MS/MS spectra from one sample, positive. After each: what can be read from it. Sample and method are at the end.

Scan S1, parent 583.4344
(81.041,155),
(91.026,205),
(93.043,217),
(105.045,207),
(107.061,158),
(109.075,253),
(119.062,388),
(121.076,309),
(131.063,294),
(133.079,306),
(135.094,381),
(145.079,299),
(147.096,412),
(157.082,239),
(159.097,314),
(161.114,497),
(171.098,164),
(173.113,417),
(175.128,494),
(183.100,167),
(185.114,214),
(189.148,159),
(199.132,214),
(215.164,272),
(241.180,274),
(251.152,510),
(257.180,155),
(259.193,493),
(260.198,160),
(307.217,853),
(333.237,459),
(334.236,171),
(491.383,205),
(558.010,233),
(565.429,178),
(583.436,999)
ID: Fragments with one fitting formula: 121.076 C7H9N2+, 107.061 C6H7N2+, 105.045 C6H5N2+. Eluted at 7.8 min.

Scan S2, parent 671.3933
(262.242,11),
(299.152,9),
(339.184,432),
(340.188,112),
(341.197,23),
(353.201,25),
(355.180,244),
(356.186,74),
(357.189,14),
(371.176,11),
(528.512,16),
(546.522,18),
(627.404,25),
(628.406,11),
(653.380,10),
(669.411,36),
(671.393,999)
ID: No annotation. Eluted at 7.8 min.

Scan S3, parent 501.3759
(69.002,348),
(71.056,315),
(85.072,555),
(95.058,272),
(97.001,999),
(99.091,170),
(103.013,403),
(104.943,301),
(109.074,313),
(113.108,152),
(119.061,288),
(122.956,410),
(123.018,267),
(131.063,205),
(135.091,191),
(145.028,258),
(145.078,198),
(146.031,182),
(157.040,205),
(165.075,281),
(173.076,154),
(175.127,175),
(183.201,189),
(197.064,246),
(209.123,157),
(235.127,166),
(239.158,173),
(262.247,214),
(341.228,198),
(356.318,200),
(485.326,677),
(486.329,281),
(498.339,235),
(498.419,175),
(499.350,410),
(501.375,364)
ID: Fragments with one fitting formula: 119.061 C7H7N2+, 99.091 C5H11N2+. Eluted at 8.0 min.

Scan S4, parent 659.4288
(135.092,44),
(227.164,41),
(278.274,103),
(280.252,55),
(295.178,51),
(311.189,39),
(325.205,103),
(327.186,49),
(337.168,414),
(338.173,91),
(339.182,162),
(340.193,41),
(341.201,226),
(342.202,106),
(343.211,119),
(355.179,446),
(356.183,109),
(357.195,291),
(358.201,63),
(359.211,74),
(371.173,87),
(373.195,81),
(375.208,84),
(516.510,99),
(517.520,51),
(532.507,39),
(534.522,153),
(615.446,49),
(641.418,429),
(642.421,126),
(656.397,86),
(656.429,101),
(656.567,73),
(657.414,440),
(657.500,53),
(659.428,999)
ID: Tentative composition C40H60NaO6+. This scan alone may not settle the call. Eluted at 8.1 min.

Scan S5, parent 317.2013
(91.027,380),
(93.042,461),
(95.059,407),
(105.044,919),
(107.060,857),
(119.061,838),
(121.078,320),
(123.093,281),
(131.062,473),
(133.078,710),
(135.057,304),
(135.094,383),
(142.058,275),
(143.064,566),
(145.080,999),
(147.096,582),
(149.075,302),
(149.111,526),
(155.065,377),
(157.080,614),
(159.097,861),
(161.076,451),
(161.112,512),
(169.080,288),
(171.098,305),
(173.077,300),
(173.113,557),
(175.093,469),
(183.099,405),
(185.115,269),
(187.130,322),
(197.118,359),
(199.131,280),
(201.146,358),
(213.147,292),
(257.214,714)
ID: Fragments with one fitting formula: 119.061 C7H7N2+, 107.060 C6H7N2+, 105.044 C6H5N2+. Eluted at 8.1 min.

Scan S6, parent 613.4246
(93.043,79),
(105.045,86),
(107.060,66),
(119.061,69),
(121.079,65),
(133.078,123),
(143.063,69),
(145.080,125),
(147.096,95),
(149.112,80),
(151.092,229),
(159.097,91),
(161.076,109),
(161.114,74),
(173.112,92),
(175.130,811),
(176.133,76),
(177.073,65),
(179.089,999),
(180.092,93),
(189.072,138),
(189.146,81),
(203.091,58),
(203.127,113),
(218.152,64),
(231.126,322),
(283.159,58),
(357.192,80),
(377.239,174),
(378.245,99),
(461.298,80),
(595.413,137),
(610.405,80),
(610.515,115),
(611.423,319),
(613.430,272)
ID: Mass differences fit H2O to 595.413. Fragments with one fitting formula: 119.061 C7H7N2+, 107.060 C6H7N2+, 105.045 C6H5N2+. Eluted at 8.2 min.

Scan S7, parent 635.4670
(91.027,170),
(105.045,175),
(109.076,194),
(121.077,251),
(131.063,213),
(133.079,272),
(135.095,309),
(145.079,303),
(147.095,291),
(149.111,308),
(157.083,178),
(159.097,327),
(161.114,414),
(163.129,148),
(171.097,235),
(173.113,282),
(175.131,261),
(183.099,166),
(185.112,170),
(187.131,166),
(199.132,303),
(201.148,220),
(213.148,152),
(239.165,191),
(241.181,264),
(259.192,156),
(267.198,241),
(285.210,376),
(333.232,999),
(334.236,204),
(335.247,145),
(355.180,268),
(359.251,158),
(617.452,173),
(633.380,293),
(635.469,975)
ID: Fragments with one fitting formula: 109.076 C6H9N2+, 105.045 C6H5N2+. Eluted at 8.2 min.

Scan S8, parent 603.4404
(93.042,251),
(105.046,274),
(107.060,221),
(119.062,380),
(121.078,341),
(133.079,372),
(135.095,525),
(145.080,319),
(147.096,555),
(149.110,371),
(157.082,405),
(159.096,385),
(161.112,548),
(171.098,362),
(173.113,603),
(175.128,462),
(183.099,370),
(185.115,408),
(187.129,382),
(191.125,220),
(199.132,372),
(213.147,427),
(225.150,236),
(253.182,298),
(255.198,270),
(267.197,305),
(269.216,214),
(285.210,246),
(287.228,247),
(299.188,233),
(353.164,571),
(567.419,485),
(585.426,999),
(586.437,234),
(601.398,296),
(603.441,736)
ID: Mass differences fit 2 H2O to 567.419. Fragments with one fitting formula: 107.060 C6H7N2+. Eluted at 8.3 min.

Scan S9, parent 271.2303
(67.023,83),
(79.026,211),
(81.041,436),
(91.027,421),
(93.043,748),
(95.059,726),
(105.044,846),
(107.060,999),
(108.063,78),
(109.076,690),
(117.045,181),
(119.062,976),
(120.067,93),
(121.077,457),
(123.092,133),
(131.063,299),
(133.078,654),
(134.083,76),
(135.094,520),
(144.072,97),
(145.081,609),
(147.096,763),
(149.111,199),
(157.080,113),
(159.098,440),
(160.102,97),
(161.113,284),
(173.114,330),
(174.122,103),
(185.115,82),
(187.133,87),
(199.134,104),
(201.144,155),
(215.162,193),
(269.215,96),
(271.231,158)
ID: No annotation. Eluted at 8.3 min.

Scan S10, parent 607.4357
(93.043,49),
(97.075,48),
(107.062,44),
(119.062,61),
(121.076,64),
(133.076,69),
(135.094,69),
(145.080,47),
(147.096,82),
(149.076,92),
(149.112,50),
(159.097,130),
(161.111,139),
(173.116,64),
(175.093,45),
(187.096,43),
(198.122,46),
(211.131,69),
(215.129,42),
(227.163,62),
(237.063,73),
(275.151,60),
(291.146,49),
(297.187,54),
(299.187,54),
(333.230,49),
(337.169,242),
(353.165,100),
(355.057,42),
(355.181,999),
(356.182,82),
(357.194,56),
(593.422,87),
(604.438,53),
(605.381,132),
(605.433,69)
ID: Fragments with one fitting formula: 121.076 C7H9N2+. Eluted at 8.6 min.

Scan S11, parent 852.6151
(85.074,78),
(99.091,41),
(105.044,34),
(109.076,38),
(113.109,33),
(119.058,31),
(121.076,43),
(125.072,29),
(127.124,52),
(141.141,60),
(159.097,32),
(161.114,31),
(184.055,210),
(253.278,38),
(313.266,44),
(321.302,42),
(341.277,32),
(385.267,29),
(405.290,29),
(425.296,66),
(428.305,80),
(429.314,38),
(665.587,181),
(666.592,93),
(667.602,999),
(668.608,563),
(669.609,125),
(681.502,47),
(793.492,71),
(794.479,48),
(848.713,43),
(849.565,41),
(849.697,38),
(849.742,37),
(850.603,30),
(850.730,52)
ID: Tentative composition C48H87NO9P+. Eluted at 8.7 min.
Annotated peaks: 668.608 = C41H83NO3P+; 667.602 = C45H79O3+; 666.592 = C41H81NO3P+; 665.587 = C45H77O3+

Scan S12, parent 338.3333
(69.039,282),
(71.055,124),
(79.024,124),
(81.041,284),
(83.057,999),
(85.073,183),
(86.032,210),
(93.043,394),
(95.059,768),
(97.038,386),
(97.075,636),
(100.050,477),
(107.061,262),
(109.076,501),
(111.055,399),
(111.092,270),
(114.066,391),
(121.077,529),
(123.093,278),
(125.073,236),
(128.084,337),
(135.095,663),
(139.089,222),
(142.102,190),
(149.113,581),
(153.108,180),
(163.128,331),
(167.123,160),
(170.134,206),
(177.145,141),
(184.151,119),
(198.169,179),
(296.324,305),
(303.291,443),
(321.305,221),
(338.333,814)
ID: Mass differences fit NH3 to 321.305. Fragments with one fitting formula: 114.066 C4H8N3O+, 111.092 C6H11N2+, 111.055 C5H7N2O+, 109.076 C6H9N2+, 100.050 C3H6N3O+. Eluted at 8.8 min.

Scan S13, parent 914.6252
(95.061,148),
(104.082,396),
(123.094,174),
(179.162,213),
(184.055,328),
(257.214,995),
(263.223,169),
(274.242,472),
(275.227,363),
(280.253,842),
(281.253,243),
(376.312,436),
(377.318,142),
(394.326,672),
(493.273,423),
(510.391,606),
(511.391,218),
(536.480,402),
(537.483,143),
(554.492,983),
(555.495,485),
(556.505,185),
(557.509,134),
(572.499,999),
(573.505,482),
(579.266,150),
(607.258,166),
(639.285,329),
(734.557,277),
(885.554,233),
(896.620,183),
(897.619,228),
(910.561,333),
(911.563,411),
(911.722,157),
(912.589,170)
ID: Fragments with one fitting formula: 104.082 C3H10N3O+, 95.061 C5H7N2+. Eluted at 8.8 min.

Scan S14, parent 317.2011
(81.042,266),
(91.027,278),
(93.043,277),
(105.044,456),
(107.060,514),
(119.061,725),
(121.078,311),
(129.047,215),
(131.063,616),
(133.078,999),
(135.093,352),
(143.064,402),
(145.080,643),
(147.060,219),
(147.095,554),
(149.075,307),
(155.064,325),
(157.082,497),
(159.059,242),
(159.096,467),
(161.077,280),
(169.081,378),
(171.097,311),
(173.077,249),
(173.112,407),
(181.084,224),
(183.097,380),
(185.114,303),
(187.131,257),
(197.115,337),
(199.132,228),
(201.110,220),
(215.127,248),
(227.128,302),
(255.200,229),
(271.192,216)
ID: Fragments with one fitting formula: 119.061 C7H7N2+. Eluted at 8.8 min.

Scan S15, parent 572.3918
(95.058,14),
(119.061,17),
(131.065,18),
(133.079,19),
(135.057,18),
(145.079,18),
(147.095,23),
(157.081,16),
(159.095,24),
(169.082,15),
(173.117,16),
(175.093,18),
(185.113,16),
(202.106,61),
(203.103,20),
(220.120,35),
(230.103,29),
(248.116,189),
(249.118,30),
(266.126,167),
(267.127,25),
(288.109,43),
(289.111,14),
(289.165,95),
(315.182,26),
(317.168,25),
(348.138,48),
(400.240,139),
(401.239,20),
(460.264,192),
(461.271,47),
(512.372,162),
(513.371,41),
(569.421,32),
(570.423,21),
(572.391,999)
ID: Fragments with one fitting formula: 173.117 C9H17O3+, 119.061 C7H7N2+. Eluted at 8.9 min.

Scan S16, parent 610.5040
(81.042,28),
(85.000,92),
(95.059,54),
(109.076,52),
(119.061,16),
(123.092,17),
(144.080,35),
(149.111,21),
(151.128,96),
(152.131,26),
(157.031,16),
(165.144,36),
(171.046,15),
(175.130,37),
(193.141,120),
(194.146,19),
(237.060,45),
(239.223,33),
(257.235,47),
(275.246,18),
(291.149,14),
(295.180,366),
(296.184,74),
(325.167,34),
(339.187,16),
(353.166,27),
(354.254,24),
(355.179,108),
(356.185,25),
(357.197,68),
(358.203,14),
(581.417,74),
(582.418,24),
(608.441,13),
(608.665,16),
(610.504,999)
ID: Fragments with one fitting formula: 144.080 C10H10N+, 109.076 C6H9N2+. Eluted at 8.9 min.

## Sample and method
Sample origin: Sarcophyton glaucum
Acquired on: maXis
Setting: Wonder Channel
Strain: S. glaucum clade F
Material: soft coral crude extract
Method: C18 reverse phase, ESI positive, maXis
Latitude and longitude as deposited: 7.18 N, 134.36 E
Extract: dichloromethane-methanol (1:1)
Title: Sarcophyton coral samples from Palau
